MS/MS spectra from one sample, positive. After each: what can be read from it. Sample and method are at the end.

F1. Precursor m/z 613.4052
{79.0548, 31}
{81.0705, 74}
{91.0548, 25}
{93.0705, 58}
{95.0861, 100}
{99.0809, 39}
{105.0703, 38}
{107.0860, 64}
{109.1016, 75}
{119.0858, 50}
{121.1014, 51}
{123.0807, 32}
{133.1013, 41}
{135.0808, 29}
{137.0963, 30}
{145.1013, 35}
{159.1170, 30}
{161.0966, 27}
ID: Fragments with one fitting formula: 159.1170 C12H15+, 145.1013 C11H13+, 137.0963 C9H13O+, 135.0808 C9H11O+, 133.1013 C10H13+, 123.0807 C8H11O+, 121.1014 C9H13+, 119.0858 C9H11+, 109.1016 C8H13+, 107.0860 C8H11+, 105.0703 C8H9+, 99.0809 C6H11O+, 95.0861 C7H11+, 93.0705 C7H9+, 91.0548 C7H7+, 79.0548 C6H7+. RT = 13.5 min

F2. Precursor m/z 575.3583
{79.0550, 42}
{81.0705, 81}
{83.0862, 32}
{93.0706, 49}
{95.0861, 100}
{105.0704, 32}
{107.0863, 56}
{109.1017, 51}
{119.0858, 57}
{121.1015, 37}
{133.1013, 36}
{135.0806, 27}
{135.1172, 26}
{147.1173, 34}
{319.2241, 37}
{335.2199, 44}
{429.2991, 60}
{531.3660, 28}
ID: Ion formula C33H51O8+; adduct and structure open. This scan alone may not settle the call. RT = 13.8 min.
Annotated peaks: m/z 147.1173 C11H15+; m/z 135.1172 C10H15+; m/z 135.0806 C9H11O+; m/z 133.1013 C10H13+; m/z 121.1015 C9H13+; m/z 119.0858 C9H11+; m/z 109.1017 C8H13+; m/z 107.0863 C8H11+; m/z 105.0704 C8H9+; m/z 95.0861 C7H11+; m/z 93.0706 C7H9+; m/z 83.0862 C6H11+; m/z 81.0705 C6H9+; m/z 79.0550 C6H7+

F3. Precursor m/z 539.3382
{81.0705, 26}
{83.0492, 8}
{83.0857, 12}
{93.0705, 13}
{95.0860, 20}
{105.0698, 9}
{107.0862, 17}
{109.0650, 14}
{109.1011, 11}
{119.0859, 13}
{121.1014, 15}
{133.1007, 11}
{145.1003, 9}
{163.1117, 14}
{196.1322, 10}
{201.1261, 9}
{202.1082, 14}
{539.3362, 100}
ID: Ion formula probably C33H47O6+. RT = 14.4 min.
Annotated peaks: m/z 539.3362 C33H47O6+ precursor; m/z 163.1117 C11H15O+; m/z 133.1007 C10H13+; m/z 121.1014 C9H13+; m/z 119.0859 C9H11+; m/z 109.1011 C8H13+; m/z 109.0650 C7H9O+; m/z 107.0862 C8H11+; m/z 105.0698 C8H9+; m/z 95.0860 C7H11+; m/z 93.0705 C7H9+; m/z 83.0857 C6H11+; m/z 83.0492 C5H7O+; m/z 81.0705 C6H9+

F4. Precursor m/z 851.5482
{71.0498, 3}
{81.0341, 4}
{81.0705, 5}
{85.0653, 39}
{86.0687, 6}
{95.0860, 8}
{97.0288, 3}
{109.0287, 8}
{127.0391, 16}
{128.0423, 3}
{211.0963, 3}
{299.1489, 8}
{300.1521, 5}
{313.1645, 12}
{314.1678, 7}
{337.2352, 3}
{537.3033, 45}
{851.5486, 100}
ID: Fragments with one fitting formula: 127.0391 C6H7O3+, 109.0287 C6H5O2+, 97.0288 C5H5O2+, 95.0860 C7H11+, 85.0653 C5H9O+, 81.0341 C5H5O+. RT = 13.7 min

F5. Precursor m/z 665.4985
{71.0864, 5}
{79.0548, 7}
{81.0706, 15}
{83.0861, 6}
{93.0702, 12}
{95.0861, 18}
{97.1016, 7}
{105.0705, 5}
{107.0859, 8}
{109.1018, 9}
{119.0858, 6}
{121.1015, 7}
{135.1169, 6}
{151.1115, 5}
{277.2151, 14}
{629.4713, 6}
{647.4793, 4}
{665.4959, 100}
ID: Fragments with one fitting formula: 151.1115 C10H15O+, 135.1169 C10H15+, 121.1015 C9H13+, 119.0858 C9H11+, 109.1018 C8H13+, 107.0859 C8H11+, 105.0705 C8H9+, 97.1016 C7H13+, 95.0861 C7H11+, 93.0702 C7H9+, 83.0861 C6H11+. RT = 14.3 min

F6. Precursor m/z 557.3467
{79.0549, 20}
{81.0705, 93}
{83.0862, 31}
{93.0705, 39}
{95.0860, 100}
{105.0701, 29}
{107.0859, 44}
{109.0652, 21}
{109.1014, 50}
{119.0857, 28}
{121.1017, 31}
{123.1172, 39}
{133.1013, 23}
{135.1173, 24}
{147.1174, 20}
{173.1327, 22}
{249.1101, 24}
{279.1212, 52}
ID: Ion formula probably C33H49O7+. This ion alone may not settle the call. RT = 14.2 min.
Annotated peaks: m/z 173.1327 C13H17+; m/z 147.1174 C11H15+; m/z 135.1173 C10H15+; m/z 133.1013 C10H13+; m/z 123.1172 C9H15+; m/z 121.1017 C9H13+; m/z 119.0857 C9H11+; m/z 109.1014 C8H13+; m/z 109.0652 C7H9O+; m/z 107.0859 C8H11+; m/z 105.0701 C8H9+; m/z 95.0860 C7H11+; m/z 93.0705 C7H9+; m/z 83.0862 C6H11+; m/z 81.0705 C6H9+; m/z 79.0549 C6H7+

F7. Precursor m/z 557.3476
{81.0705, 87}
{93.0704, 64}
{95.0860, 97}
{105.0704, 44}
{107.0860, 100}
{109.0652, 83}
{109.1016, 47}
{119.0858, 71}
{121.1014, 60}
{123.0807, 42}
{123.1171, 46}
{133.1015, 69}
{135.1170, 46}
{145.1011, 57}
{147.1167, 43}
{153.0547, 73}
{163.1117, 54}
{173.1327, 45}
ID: Ion C33H49O7+, likely [M+H]+ of C33H48O7; structure open. RT = 14.1 min.
Annotated peaks: m/z 173.1327 C13H17+; m/z 163.1117 C11H15O+; m/z 153.0547 C8H9O3+; m/z 147.1167 C11H15+; m/z 145.1011 C11H13+; m/z 135.1170 C10H15+; m/z 133.1015 C10H13+; m/z 123.1171 C9H15+; m/z 123.0807 C8H11O+; m/z 121.1014 C9H13+; m/z 119.0858 C9H11+; m/z 109.1016 C8H13+; m/z 109.0652 C7H9O+; m/z 107.0860 C8H11+; m/z 105.0704 C8H9+; m/z 95.0860 C7H11+; m/z 93.0704 C7H9+; m/z 81.0705 C6H9+
Ranked candidates for C33H48O7 [M+H]+: Kazusamycin, CCC(C=CC1OC(=O)C=CC1C)=CC(C)CC=CC(C)=CC(CO)C(=O)C(C)C(O)C(C)CC(C)=CC(=O)O, p=0.10; not listed, p=0.90

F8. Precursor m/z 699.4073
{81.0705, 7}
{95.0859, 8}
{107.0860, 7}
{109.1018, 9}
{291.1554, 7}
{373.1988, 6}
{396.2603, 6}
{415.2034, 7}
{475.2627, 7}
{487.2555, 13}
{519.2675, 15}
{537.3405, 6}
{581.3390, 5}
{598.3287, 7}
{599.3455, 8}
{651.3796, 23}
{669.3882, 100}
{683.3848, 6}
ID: Ion formula probably C38H60NaO10+. This scan alone may not settle the call. RT = 14.5 min

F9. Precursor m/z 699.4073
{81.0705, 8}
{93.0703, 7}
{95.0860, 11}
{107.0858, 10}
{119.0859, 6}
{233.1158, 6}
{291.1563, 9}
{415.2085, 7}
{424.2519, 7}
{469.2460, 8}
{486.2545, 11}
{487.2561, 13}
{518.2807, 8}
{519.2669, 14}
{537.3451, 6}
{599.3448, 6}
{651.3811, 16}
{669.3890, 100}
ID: Ion formula probably C38H60NaO10+. This scan alone may not settle the call. RT = 14.4 min

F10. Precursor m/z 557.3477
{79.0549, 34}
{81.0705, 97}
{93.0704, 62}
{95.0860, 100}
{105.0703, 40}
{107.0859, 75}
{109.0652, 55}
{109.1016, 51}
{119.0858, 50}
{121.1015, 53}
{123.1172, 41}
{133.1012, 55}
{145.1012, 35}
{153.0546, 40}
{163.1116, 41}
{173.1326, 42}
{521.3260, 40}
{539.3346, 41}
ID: Ion C33H49O7+, likely [M+H]+ of C33H48O7; structure open. RT = 13.5 min.
Annotated peaks: m/z 521.3260 C33H45O5+ loss of 2 H2O; m/z 173.1326 C13H17+; m/z 163.1116 C11H15O+; m/z 153.0546 C8H9O3+; m/z 145.1012 C11H13+; m/z 133.1012 C10H13+; m/z 123.1172 C9H15+; m/z 121.1015 C9H13+; m/z 119.0858 C9H11+; m/z 109.1016 C8H13+; m/z 109.0652 C7H9O+; m/z 107.0859 C8H11+; m/z 105.0703 C8H9+; m/z 95.0860 C7H11+; m/z 93.0704 C7H9+; m/z 81.0705 C6H9+; m/z 79.0549 C6H7+
Ranked candidates for C33H48O7 [M+H]+: Kazusamycin, CCC(C=CC1OC(=O)C=CC1C)=CC(C)CC=CC(C)=CC(CO)C(=O)C(C)C(O)C(C)CC(C)=CC(=O)O, p=0.10; not listed, p=0.90

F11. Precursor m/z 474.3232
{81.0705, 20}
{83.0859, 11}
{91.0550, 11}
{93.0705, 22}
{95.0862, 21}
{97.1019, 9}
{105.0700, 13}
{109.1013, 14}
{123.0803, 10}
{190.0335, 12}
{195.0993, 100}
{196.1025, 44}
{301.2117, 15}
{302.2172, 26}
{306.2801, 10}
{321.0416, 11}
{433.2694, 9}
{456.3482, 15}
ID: Fragments with one fitting formula: 123.0803 C8H11O+, 109.1013 C8H13+, 105.0700 C8H9+, 93.0705 C7H9+, 83.0859 C6H11+. RT = 13.9 min

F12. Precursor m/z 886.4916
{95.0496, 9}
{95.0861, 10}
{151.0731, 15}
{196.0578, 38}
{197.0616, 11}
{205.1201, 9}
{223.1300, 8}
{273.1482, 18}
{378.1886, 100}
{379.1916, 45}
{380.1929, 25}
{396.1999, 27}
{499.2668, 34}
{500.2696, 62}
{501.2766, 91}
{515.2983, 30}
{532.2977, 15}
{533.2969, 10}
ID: Ion formula probably C46H73NNaO14+. RT = 13.4 min.
Annotated peaks: m/z 533.2969 C26H45O11+; m/z 532.2977 C22H46NO13+; m/z 515.2983 C28H44NaO7+; m/z 500.2696 C21H42NO12+; m/z 499.2668 C27H40NaO7+; m/z 396.1999 C18H31NNaO7+; m/z 378.1886 C18H29NNaO6+; m/z 273.1482 C17H21O3+; m/z 223.1300 C11H20NaO3+; m/z 205.1201 C11H18NaO2+; m/z 196.0578 C7H11NNaO4+; m/z 151.0731 C7H12NaO2+; m/z 95.0861 C7H11+; m/z 95.0496 C6H7O+
Ranked candidates for C46H73NO14 [M+Na]+: CC=CC1OC(O)(C(C)C(O)C(C)C2OC(=O)C(OC)=CC(C)=CC(C)C(O)C(CC)C(=O)C(C)CC(C)=CC=CC2OC)CC(OC2CC(O)C(OC(N)=O)C(C)O2)C1C (in silico), p=0.15; not listed, p=0.85

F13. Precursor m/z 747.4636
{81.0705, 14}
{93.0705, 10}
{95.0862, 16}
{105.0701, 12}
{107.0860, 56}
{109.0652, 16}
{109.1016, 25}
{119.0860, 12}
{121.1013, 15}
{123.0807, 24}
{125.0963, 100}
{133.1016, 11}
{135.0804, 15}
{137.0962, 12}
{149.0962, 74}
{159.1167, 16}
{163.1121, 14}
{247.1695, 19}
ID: [M+Na]+ of C40H68O11; a weak lead is Nigericin, COC1CC(CC2CCC(C)C(C(C)C(=O)O)O2)OC2(OC(C)(C3CCC(C)(C4OC(C5OC(O)(CO)C(C)CC5C)CC4C)O3)CC2C)C1C or something close to it. This ion alone may not settle the call. RT = 14.3 min.
Annotated peaks: m/z 247.1695 C16H23O2+; m/z 163.1121 C11H15O+; m/z 159.1167 C12H15+; m/z 149.0962 C10H13O+; m/z 137.0962 C9H13O+; m/z 135.0804 C9H11O+; m/z 133.1016 C10H13+; m/z 125.0963 C8H13O+; m/z 123.0807 C8H11O+; m/z 121.1013 C9H13+; m/z 119.0860 C9H11+; m/z 109.1016 C8H13+; m/z 109.0652 C7H9O+; m/z 107.0860 C8H11+; m/z 105.0701 C8H9+; m/z 95.0862 C7H11+; m/z 93.0705 C7H9+; m/z 81.0705 C6H9+

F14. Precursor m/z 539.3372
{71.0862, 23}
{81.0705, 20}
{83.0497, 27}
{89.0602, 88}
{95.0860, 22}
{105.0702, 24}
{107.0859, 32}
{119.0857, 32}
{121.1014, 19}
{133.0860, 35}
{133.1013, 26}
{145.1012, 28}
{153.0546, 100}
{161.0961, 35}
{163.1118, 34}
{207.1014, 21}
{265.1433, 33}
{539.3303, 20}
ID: Ion formula probably C33H47O6+. This ion alone may not settle the call. RT = 13.3 min.
Annotated peaks: m/z 265.1433 C15H21O4+; m/z 207.1014 C12H15O3+; m/z 163.1118 C11H15O+; m/z 161.0961 C11H13O+; m/z 153.0546 C8H9O3+; m/z 145.1012 C11H13+; m/z 133.1013 C10H13+; m/z 121.1014 C9H13+; m/z 119.0857 C9H11+; m/z 107.0859 C8H11+; m/z 105.0702 C8H9+; m/z 95.0860 C7H11+; m/z 83.0497 C5H7O+; m/z 81.0705 C6H9+; m/z 71.0862 C5H11+

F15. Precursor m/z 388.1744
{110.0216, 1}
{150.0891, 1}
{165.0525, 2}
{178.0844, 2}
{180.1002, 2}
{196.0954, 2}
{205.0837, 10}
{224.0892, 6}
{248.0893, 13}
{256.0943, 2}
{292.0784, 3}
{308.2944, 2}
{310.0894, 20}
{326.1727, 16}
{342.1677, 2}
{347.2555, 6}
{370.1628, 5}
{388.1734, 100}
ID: Ion C19H27NNaO6+, likely [M+Na]+ of C19H27NO6; structure open. RT = 14.0 min.
Annotated peaks: m/z 388.1734 C19H27NNaO6+ precursor; m/z 370.1628 C19H25NNaO5+ loss of H2O; m/z 342.1677 C18H25NNaO4+ loss of CH2O2; m/z 326.1727 C18H25NNaO3+ loss of CH2O3; m/z 256.0943 C13H15NNaO3+ loss of C6H12O3; m/z 248.0893 C11H15NNaO4+ loss of C8H12O2; m/z 224.0892 C9H15NNaO4+ loss of C10H12O2; m/z 205.0837 C10H14NaO3+ loss of C9H13NO3; m/z 196.0954 C8H15NNaO3+ loss of C11H12O3; m/z 180.1002 C8H15NNaO2+; m/z 178.0844 C8H13NNaO2+; m/z 165.0525 C7H10NaO3+; m/z 150.0891 C7H13NNaO+; m/z 110.0216 C3H5NNaO2+
Ranked candidates for C19H27NO6 [M+Na]+: Harzianic acid, CCCC=CC=CC(O)=C1C(=O)C(CC(O)(C(=O)O)C(C)C)N(C)C1=O, p=0.44; CCCC=CC=CC(O)=C1C(=O)NC(CC(O)(C(=O)O)C(C)CC)C1=O (in silico), p=0.03; not listed, p=0.53

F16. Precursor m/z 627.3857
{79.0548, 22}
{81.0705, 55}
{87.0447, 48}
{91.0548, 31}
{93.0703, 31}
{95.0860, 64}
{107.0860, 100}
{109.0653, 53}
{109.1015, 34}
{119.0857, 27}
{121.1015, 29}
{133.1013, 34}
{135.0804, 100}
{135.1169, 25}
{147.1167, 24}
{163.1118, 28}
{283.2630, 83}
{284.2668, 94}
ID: Fragments with one fitting formula: 163.1118 C11H15O+, 147.1167 C11H15+, 135.1169 C10H15+, 135.0804 C9H11O+, 133.1013 C10H13+, 121.1015 C9H13+, 119.0857 C9H11+, 109.1015 C8H13+, 109.0653 C7H9O+, 107.0860 C8H11+, 95.0860 C7H11+, 93.0703 C7H9+, 91.0548 C7H7+, 87.0447 C4H7O2+, 79.0548 C6H7+. RT = 14.5 min

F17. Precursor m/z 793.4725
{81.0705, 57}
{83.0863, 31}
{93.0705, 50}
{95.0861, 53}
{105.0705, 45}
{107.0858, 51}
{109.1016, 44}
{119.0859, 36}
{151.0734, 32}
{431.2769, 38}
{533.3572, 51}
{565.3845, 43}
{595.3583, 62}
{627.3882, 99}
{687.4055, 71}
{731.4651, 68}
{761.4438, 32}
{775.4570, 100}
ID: Fragments with one fitting formula: 119.0859 C9H11+, 109.1016 C8H13+, 107.0858 C8H11+, 95.0861 C7H11+, 93.0705 C7H9+. RT = 13.5 min

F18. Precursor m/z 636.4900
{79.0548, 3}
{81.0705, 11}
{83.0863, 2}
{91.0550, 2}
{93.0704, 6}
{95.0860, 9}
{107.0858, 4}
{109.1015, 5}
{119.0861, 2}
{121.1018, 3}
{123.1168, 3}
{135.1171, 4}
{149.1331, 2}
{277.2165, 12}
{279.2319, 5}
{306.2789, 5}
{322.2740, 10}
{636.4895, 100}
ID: Fragments with one fitting formula: 149.1331 C11H17+, 135.1171 C10H15+, 123.1168 C9H15+, 121.1018 C9H13+, 119.0861 C9H11+, 109.1015 C8H13+, 107.0858 C8H11+, 95.0860 C7H11+, 93.0704 C7H9+, 79.0548 C6H7+. RT = 14.4 min

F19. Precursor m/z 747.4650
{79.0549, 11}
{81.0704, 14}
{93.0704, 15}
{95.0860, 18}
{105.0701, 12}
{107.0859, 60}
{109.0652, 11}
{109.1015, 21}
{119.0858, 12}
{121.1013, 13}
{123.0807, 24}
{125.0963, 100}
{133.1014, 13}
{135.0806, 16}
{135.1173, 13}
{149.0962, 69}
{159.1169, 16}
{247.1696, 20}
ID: [M+Na]+ of C40H68O11; probably Nigericin, COC1CC(CC2CCC(C)C(C(C)C(=O)O)O2)OC2(OC(C)(C3CCC(C)(C4OC(C5OC(O)(CO)C(C)CC5C)CC4C)O3)CC2C)C1C or a near isomer. This ion alone may not settle the call. RT = 14.3 min.
Annotated peaks: m/z 247.1696 C16H23O2+; m/z 159.1169 C12H15+; m/z 149.0962 C10H13O+; m/z 135.1173 C10H15+; m/z 135.0806 C9H11O+; m/z 133.1014 C10H13+; m/z 125.0963 C8H13O+; m/z 123.0807 C8H11O+; m/z 121.1013 C9H13+; m/z 119.0858 C9H11+; m/z 109.1015 C8H13+; m/z 109.0652 C7H9O+; m/z 107.0859 C8H11+; m/z 105.0701 C8H9+; m/z 95.0860 C7H11+; m/z 93.0704 C7H9+; m/z 81.0704 C6H9+; m/z 79.0549 C6H7+

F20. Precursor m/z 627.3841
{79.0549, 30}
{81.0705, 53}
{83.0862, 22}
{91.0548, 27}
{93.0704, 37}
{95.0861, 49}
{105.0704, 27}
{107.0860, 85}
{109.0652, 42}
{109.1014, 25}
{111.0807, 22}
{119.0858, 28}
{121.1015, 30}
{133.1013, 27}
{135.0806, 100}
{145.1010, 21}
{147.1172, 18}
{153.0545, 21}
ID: Fragments with one fitting formula: 153.0545 C8H9O3+, 147.1172 C11H15+, 145.1010 C11H13+, 135.0806 C9H11O+, 133.1013 C10H13+, 121.1015 C9H13+, 119.0858 C9H11+, 111.0807 C7H11O+, 109.1014 C8H13+, 109.0652 C7H9O+, 107.0860 C8H11+, 105.0704 C8H9+, 95.0861 C7H11+, 93.0704 C7H9+, 91.0548 C7H7+. RT = 14.4 min

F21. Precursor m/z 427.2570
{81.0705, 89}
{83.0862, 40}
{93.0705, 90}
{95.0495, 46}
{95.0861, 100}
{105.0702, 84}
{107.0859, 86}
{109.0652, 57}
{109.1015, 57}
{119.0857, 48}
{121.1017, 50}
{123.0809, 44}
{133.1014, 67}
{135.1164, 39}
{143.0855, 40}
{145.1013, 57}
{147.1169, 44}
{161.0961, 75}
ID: Fragments with one fitting formula: 147.1169 C11H15+, 145.1013 C11H13+, 143.0855 C11H11+, 133.1014 C10H13+, 123.0809 C8H11O+, 121.1017 C9H13+, 119.0857 C9H11+, 109.1015 C8H13+, 109.0652 C7H9O+, 107.0859 C8H11+, 105.0702 C8H9+, 95.0861 C7H11+, 95.0495 C6H7O+. RT = 13.8 min

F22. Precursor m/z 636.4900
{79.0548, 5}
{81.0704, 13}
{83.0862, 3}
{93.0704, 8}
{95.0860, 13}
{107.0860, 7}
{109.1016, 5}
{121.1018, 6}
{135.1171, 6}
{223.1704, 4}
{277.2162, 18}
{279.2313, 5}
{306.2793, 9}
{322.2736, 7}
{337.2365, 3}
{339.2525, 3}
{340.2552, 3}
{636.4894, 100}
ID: Fragments with one fitting formula: 135.1171 C10H15+, 121.1018 C9H13+, 109.1016 C8H13+, 107.0860 C8H11+, 95.0860 C7H11+, 93.0704 C7H9+, 81.0704 C6H9+, 79.0548 C6H7+. RT = 14.3 min

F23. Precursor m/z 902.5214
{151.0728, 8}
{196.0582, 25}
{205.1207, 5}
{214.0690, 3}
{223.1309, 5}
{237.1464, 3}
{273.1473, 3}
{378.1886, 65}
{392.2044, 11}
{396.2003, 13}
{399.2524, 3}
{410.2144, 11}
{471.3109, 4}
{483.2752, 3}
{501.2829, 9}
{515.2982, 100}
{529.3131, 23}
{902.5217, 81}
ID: Ion C47H77NNaO14+, likely [M+Na]+ of C47H77NO14; structure open. RT = 13.3 min.
Annotated peaks: m/z 902.5217 C47H77NNaO14+ precursor; m/z 529.3131 C29H46NaO7+; m/z 515.2982 C28H44NaO7+; m/z 501.2829 C27H42NaO7+; m/z 471.3109 C29H43O5+; m/z 410.2144 C19H33NNaO7+; m/z 396.2003 C18H31NNaO7+; m/z 392.2044 C19H31NNaO6+; m/z 378.1886 C18H29NNaO6+; m/z 223.1309 C11H20NaO3+; m/z 205.1207 C11H18NaO2+; m/z 196.0582 C7H11NNaO4+; m/z 151.0728 C7H12NaO2+

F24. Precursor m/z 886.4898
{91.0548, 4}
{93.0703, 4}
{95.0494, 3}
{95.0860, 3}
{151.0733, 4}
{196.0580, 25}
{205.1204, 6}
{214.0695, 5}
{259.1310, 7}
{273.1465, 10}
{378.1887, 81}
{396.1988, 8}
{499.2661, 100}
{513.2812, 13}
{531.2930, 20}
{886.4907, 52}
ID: Ion C46H73NNaO14+, likely [M+Na]+ of C46H73NO14; structure open. RT = 13.5 min.
Annotated peaks: m/z 886.4907 C46H73NNaO14+ precursor; m/z 531.2930 C28H44NaO8+; m/z 499.2661 C27H40NaO7+; m/z 396.1988 C18H31NNaO7+; m/z 378.1887 C18H29NNaO6+; m/z 273.1465 C15H22NaO3+; m/z 259.1310 C14H20NaO3+; m/z 214.0695 C7H13NNaO5+; m/z 205.1204 C11H18NaO2+; m/z 196.0580 C7H11NNaO4+
Ranked candidates for C46H73NO14 [M+Na]+: CC=CC1OC(O)(C(C)C(O)C(C)C2OC(=O)C(OC)=CC(C)=CC(C)C(O)C(CC)C(=O)C(C)CC(C)=CC=CC2OC)CC(OC2CC(O)C(OC(N)=O)C(C)O2)C1C (in silico), p=0.16; not listed, p=0.84

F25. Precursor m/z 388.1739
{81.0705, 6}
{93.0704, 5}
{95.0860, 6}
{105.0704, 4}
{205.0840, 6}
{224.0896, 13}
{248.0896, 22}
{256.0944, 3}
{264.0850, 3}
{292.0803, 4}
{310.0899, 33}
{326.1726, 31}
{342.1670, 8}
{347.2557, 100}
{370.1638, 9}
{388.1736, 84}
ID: Ion formula probably C19H27NNaO6+. This scan alone may not settle the call. RT = 13.6 min

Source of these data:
Sample origin: Streptomyces scabies
Instrument: Q Exactive
This injection: medium: OBA; genotype: knockout; extract: methanol
Dataset: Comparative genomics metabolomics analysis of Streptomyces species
